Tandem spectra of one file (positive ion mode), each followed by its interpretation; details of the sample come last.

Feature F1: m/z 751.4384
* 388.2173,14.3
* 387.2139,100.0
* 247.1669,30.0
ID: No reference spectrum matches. Tentative formulas, best first: C42H64NaO10+, score 0.34. Retention time: 4.5 min.

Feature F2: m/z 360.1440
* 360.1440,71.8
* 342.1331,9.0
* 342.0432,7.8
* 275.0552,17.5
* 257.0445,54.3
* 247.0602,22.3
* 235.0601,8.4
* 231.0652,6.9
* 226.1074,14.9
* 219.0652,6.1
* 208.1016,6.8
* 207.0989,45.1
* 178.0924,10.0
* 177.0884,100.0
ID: Ion formula probably C19H22NO6+. Retention time: 4.5 min.

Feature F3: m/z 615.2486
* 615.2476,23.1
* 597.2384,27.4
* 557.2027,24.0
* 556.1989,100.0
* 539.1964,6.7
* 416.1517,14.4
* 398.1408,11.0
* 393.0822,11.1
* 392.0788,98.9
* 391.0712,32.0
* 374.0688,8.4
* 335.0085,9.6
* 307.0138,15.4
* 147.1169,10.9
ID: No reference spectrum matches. Tentative formulas, best first: C38H35N2O6+, score 0.41. Mass differences fit H2O to 597.2384. Small ions: 147.1169 C11H15+. Retention time: 4.5 min.

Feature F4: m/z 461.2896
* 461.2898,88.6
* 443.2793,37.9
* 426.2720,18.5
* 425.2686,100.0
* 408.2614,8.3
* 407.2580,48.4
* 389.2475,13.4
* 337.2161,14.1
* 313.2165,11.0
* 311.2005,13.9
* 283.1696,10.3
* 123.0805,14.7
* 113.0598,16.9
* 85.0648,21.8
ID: Ion C27H41O6+, likely [M+H]+ of C27H40O6; structure open. Class: Steroids and steroid derivatives. (p = 0.79). Retention time: 4.5 min.
Peaks: 461.2898: C27H41O6+ precursor; 443.2793: C27H39O5+ (loss of H2O); 425.2686: C27H37O4+ (loss of 2 H2O); 407.2580: C27H35O3+ (loss of 3 H2O); 389.2475: C27H33O2+ (loss of H8O4); 313.2165: C21H29O2+; 311.2005: C21H27O2+; 283.1696: C19H23O2+; 123.0805: C8H11O+; 113.0598: C6H9O2+; 85.0648: C5H9O+

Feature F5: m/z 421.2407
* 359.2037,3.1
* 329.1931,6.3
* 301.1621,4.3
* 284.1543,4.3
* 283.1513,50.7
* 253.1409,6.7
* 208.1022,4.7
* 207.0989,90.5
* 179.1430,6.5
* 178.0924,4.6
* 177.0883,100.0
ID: [M+H]+ of C16H32N6O7, probably COCOCN(COC)c1nc(N(COC)COC)nc(N(COC)COC)n1. Class: Organonitrogen compounds. (p = 0.76). Retention time: 4.5 min.
Ranked candidates for C16H32N6O7 [M+H]+: 76% COCOCN(COC)c1nc(N(COC)COC)nc(N(COC)COC)n1; 24% other
Peaks: 329.1931: C13H25N6O4+ (loss of C3H8O3); 301.1621: C11H21N6O4+; 207.0989: C8H11N6O+; 179.1430: C12H19O+; 177.0883: C7H9N6+

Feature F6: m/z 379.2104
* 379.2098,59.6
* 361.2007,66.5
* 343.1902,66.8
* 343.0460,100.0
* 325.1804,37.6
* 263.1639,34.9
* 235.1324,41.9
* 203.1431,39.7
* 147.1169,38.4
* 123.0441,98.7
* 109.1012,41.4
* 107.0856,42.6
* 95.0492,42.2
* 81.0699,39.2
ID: Ion C21H31O6+, likely [M+H]+ of C21H30O6; structure open. (p = 0.78). Retention time: 4.5 min.
Peaks: 379.2098: C21H31O6+ precursor; 361.2007: C21H29O5+ (loss of H2O); 343.1902: C21H27O4+ (loss of 2 H2O); 325.1804: C21H25O3+ (loss of 3 H2O); 263.1639: C16H23O3+; 235.1324: C14H19O3+; 203.1431: C14H19O+; 147.1169: C11H15+; 123.0441: C7H7O2+; 109.1012: C8H13+; 107.0856: C8H11+; 95.0492: C6H7O+; 81.0699: C6H9+

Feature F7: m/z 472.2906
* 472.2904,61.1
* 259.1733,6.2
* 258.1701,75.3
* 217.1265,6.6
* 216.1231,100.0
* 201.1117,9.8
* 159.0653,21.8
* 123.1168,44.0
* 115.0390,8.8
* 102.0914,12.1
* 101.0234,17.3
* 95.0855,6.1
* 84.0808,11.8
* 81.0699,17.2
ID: Ion formula probably C24H42NO8+. This scan alone may not settle the call. (p = 0.78). Retention time: 4.5 min.
Peaks: 472.2904: C24H42NO8+ precursor; 258.1701: C13H24NO4+; 216.1231: C10H18NO4+; 201.1117: C10H17O4+; 159.0653: C7H11O4+; 123.1168: C9H15+; 115.0390: C5H7O3+; 102.0914: C5H12NO+; 101.0234: C4H5O3+; 95.0855: C7H11+; 84.0808: C5H10N+; 81.0699: C6H9+

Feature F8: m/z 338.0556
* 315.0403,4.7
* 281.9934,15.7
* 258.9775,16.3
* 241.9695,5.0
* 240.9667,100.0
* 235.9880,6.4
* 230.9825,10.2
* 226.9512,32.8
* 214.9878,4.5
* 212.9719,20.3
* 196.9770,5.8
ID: Reads as inorganic or metal-containing ion. (p = 0.80). Retention time: 4.5 min.

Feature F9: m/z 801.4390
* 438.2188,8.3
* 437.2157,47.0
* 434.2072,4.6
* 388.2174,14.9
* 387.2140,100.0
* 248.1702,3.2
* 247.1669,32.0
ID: Ion formula probably C42H66NaO13+. This ion alone may not settle the call. (p = 0.60). Retention time: 4.6 min.
Peaks: 437.2157: C21H34NaO8+; 387.2140: C21H32NaO5+; 247.1669: C14H24NaO2+

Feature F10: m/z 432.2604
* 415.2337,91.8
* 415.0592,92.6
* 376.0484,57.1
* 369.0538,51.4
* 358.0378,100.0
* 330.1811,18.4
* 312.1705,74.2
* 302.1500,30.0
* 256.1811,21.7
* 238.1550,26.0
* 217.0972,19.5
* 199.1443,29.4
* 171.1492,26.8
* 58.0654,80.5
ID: Ion formula C22H34N5O4+; adduct and structure open. Class: Carboxylic acids and derivatives. (p = 1.00). Retention time: 4.6 min.
Peaks: 415.2337: C22H31N4O4+ (loss of NH3); 330.1811: C18H24N3O3+; 312.1705: C18H22N3O2+; 302.1500: C16H20N3O3+; 256.1811: C16H22N3+; 238.1550: C12H20N3O2+; 217.0972: C12H13N2O2+; 199.1443: C10H19N2O2+; 171.1492: C9H19N2O+; 58.0654: C3H8N+

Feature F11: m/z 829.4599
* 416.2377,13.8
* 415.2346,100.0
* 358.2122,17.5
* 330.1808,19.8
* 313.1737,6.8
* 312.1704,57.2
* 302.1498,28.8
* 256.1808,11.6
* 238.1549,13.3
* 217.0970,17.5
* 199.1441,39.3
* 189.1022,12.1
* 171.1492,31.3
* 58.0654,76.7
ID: Ion formula probably C44H61N8O8+. (p = 0.81). Retention time: 4.6 min.
Peaks: 358.2122: C20H28N3O3+; 330.1808: C18H24N3O3+; 312.1704: C18H22N3O2+; 302.1498: C16H20N3O3+; 256.1808: C16H22N3+; 238.1549: C12H20N3O2+; 217.0970: C12H13N2O2+; 199.1441: C10H19N2O2+; 189.1022: C11H13N2O+; 171.1492: C9H19N2O+; 58.0654: C3H8N+

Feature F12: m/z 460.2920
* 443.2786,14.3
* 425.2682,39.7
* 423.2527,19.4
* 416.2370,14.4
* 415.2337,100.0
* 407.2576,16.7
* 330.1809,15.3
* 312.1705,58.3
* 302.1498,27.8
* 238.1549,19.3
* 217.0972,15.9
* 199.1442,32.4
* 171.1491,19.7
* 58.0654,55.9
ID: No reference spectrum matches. Tentative formulas, best first: C24H38N5O4+, score 0.14. Mass differences fit C2H7N to 415.2337. Small ions: 171.1491 C9H19N2O+, 58.0654 C3H8N+. Retention time: 4.6 min.

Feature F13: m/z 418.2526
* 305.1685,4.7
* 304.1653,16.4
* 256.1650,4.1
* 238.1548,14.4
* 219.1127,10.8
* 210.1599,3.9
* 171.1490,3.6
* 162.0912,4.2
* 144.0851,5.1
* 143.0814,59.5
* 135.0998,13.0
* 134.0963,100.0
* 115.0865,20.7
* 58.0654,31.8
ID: Ion C22H33N4O4+, likely [M+H]+ of C22H32N4O4; structure open. What was isolated is the M+1 isotope of that ion. (p = 0.78). Retention time: 4.6 min.

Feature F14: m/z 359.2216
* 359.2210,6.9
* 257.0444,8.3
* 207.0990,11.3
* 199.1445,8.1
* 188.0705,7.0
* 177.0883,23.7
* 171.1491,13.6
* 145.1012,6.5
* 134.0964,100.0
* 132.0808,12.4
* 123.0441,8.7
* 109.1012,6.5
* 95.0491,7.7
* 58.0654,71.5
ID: Ion formula C22H31O4+; adduct and structure open. This scan alone may not settle the call. Some main peaks are unassigned, so the spectrum may be mixed. Retention time: 4.6 min.

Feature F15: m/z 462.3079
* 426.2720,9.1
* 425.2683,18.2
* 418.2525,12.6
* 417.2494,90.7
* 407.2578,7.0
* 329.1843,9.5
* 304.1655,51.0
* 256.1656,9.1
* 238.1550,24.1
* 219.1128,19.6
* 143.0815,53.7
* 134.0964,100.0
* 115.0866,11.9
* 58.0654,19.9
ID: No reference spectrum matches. Tentative formulas, best first: C24H40N5O4+, score 0.12. Mass differences fit C2H7N to 417.2494. Small ions: 143.0815 C6H11N2O2+, 134.0964 C9H12N+, 115.0866 C5H11N2O+, 58.0654 C3H8N+. Retention time: 4.6 min.

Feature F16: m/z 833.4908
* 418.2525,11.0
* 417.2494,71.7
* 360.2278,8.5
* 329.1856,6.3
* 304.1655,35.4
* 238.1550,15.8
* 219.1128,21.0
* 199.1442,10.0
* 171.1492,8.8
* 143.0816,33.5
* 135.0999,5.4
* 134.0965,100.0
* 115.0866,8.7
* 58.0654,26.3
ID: Ion formula probably C44H65N8O8+. (p = 0.54). Retention time: 4.6 min.
Peaks: 360.2278: C20H30N3O3+; 329.1856: C19H25N2O3+; 304.1655: C16H22N3O3+; 238.1550: C12H20N3O2+; 219.1128: C12H15N2O2+; 199.1442: C10H19N2O2+; 171.1492: C9H19N2O+; 143.0816: C6H11N2O2+; 134.0965: C9H12N+; 115.0866: C5H11N2O+; 58.0654: C3H8N+

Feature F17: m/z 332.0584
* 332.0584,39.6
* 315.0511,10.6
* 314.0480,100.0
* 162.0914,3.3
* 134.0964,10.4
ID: Ion formula probably C16H14NO5S+. (p = 0.51). Retention time: 4.6 min.
Ranked candidates for C16H13NO5S [M+H]+: 17% Altenusinoide B, COc1cc(O)c(C(=O)O)c(-c2cc(O)c3ncsc3c2C)c1; 10% Altenusinoide A, COc1cc(O)c(C(=O)O)c(-c2c(C)cc(O)c3ncsc23)c1; 73% other
Peaks: 332.0584: C16H14NO5S+ precursor; 314.0480: C16H12NO4S+ (loss of H2O)

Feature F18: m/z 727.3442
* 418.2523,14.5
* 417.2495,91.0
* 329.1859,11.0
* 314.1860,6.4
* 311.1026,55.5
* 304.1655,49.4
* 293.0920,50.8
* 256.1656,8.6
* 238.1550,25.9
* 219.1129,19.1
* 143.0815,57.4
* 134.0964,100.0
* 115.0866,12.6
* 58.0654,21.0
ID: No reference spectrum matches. No formula scored well. Small ions: 143.0815 C6H11N2O2+, 134.0964 C9H12N+, 115.0866 C5H11N2O+, 58.0654 C3H8N+. Retention time: 4.6 min.

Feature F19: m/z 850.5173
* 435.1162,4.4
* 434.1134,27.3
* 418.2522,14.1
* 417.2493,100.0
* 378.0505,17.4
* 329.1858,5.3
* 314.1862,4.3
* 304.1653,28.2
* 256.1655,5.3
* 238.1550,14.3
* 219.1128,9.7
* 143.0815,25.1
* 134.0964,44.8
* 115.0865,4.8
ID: Ion C44H68N9O8+, likely [2M+NH4]+ of C22H32N4O4; structure open. This ion alone may not settle the call. (p = 0.79). Retention time: 4.6 min.
Peaks: 434.1134: C26H16N3O4+; 329.1858: C19H25N2O3+; 314.1862: C18H24N3O2+; 304.1653: C16H22N3O3+; 256.1655: C12H22N3O3+; 238.1550: C12H20N3O2+; 219.1128: C12H15N2O2+; 143.0815: C6H11N2O2+; 134.0964: C9H12N+; 115.0865: C5H11N2O+

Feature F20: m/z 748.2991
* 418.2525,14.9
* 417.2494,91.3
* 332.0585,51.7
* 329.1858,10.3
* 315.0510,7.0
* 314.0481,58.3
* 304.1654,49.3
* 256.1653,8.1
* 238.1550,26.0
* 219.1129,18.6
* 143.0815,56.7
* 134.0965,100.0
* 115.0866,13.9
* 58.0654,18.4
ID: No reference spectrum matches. No formula scored well. Small ions: 143.0815 C6H11N2O2+, 134.0965 C9H12N+, 115.0866 C5H11N2O+, 58.0654 C3H8N+. Retention time: 4.6 min.

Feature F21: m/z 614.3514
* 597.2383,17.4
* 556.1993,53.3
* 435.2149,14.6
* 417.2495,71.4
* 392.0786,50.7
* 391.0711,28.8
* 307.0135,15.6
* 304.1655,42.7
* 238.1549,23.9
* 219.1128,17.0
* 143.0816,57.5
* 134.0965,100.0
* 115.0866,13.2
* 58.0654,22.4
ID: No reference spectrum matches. No formula scored well. Small ions: 143.0816 C6H11N2O2+, 134.0965 C9H12N+, 115.0866 C5H11N2O+, 58.0654 C3H8N+. Retention time: 4.6 min.

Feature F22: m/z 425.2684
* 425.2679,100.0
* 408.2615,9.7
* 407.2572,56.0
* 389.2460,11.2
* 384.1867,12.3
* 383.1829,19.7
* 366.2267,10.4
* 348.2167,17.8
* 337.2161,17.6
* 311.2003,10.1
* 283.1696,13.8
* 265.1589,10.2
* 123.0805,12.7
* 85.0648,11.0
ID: Ion formula probably C27H37O4+. This scan alone may not settle the call. (p = 0.81). Retention time: 4.7 min.
Peaks: 425.2679: C27H37O4+ precursor; 407.2572: C27H35O3+ (loss of H2O); 337.2161: C23H29O2+ (loss of C4H8O2); 311.2003: C21H27O2+; 283.1696: C19H23O2+; 265.1589: C19H21O+; 123.0805: C8H11O+; 85.0648: C5H9O+

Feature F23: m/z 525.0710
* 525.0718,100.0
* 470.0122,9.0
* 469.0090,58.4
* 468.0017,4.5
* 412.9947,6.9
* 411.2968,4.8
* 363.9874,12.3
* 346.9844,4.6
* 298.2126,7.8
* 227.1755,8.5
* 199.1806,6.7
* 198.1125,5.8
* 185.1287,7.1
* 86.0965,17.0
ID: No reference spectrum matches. No formula scored well. Mass differences fit C4H8 to 469.0090. Small ions: 86.0965 C5H12N+. Possible markers: 86.0965 (leucine or isoleucine immonium). Retention time: 4.7 min.

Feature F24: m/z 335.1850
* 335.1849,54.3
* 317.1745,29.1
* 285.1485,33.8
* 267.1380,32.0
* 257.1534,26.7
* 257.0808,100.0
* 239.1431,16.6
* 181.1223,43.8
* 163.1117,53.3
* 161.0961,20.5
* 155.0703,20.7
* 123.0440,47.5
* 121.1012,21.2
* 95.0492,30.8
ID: Ion C19H27O5+, likely [M+H]+ of C19H26O5; structure open. (p = 0.75). Retention time: 4.7 min.
Peaks: 335.1849: C19H27O5+ precursor; 317.1745: C19H25O4+ (loss of H2O); 285.1485: C18H21O3+ (loss of CH6O2); 267.1380: C18H19O2+ (loss of CH8O3); 257.1534: C17H21O2+ (loss of C2H6O3); 239.1431: C17H19O+ (loss of C2H8O4); 181.1223: C11H17O2+; 163.1117: C11H15O+; 161.0961: C11H13O+; 155.0703: C8H11O3+; 123.0440: C7H7O2+; 121.1012: C9H13+; 95.0492: C6H7O+

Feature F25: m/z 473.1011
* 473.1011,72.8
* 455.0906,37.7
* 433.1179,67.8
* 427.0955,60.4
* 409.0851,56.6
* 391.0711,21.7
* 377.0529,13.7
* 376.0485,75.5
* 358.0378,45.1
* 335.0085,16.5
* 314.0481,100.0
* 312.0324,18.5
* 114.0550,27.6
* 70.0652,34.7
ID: Ion C22H21N2O8S+, likely [M+H]+ of C22H20N2O8S; structure open. This scan alone may not settle the call. (p = 0.75). Retention time: 4.7 min.
Peaks: 473.1011: C22H21N2O8S+ precursor; 455.0906: C22H19N2O7S+ (loss of H2O); 427.0955: C21H19N2O6S+ (loss of CH2O2); 409.0851: C21H17N2O5S+ (loss of CH2O2 + H2O); 391.0711: C18H17NO7S+•; 376.0485: C17H14NO7S+ (loss of C5H7NO); 358.0378: C17H12NO6S+; 335.0085: C14H9NO7S+•; 314.0481: C16H12NO4S+; 312.0324: C16H10NO4S+; 114.0550: C5H8NO2+; 70.0652: C4H8N+

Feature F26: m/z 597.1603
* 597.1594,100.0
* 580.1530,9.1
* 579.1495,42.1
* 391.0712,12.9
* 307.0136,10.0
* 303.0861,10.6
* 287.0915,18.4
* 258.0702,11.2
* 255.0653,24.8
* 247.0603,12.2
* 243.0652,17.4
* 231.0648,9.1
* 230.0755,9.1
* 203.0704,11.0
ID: Ion C30H29O13+, likely [M+H]+ of C30H28O13; structure open. (p = 0.85). Retention time: 4.7 min.
Peaks: 597.1594: C30H29O13+ precursor; 579.1495: C30H27O12+ (loss of H2O); 303.0861: C16H15O6+; 287.0915: C16H15O5+; 255.0653: C15H11O4+; 247.0603: C13H11O5+; 243.0652: C14H11O4+; 231.0648: C13H11O4+; 203.0704: C12H11O3+

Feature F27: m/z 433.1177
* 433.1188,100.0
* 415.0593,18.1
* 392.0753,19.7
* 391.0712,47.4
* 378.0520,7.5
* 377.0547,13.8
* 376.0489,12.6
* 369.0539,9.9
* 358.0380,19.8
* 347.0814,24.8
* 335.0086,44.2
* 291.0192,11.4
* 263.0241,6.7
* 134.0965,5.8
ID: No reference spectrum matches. Tentative formulas, best first: C19H21N4O6S+, score 0.21; C27H17N2O4+, score 0.09. Mass differences fit C3H6 to 391.0712, C4H8 to 377.0547. Small ions: 134.0965 C9H12N+. Retention time: 4.7 min.

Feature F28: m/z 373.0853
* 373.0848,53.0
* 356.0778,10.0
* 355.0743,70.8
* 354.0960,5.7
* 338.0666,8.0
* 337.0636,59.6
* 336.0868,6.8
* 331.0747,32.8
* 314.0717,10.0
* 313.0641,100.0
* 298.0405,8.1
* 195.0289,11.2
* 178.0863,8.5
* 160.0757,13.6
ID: Ion formula probably C18H17N2O5S+. (p = 0.58). Retention time: 4.7 min.
Peaks: 373.0848: C18H17N2O5S+ precursor; 355.0743: C18H15N2O4S+ (loss of H2O); 337.0636: C18H13N2O3S+ (loss of 2 H2O); 331.0747: C16H15N2O4S+ (loss of C2H2O); 313.0641: C16H13N2O3S+ (loss of C2H4O2); 195.0289: C9H7O5+; 178.0863: C10H12NO2+; 160.0757: C10H10NO+

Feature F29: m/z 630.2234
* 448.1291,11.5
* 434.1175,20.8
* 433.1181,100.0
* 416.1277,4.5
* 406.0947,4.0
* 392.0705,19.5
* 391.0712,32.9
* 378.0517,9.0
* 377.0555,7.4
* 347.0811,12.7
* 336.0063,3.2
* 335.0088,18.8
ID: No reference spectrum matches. Tentative formulas, best first: C37H32N3O7+, score 0.18. Retention time: 4.7 min.

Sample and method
Organism or sample type: Alternaria
MS platform: Q Exactive
Preparation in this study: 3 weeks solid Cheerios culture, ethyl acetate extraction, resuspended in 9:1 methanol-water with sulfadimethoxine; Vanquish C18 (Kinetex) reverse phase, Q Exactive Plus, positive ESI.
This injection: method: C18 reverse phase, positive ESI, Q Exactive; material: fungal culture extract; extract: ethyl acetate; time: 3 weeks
Title: Chemical and Genetic Fungal Diversity
